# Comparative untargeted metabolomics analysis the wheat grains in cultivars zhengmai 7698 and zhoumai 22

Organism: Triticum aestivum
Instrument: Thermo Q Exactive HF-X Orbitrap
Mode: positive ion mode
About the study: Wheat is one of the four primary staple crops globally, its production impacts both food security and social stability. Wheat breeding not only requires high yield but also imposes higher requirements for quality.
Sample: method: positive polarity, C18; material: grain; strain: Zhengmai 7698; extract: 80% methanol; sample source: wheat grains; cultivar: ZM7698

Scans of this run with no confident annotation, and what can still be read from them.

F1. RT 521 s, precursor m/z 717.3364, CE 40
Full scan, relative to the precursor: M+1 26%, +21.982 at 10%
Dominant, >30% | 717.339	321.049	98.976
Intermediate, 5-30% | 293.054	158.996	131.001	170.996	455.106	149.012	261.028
No formula scored well. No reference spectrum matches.

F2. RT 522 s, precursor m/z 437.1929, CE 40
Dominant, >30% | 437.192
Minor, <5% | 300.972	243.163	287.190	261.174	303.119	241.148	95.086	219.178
Ion formula probably C24H30NaO6+. This scan alone may not settle the call. The spectrum may be mixed.

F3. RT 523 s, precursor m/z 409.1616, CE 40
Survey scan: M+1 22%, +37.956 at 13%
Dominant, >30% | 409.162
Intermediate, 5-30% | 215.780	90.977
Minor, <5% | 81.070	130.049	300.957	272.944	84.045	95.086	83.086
Ion formula probably C22H26NaO6+. This scan alone may not settle the call.
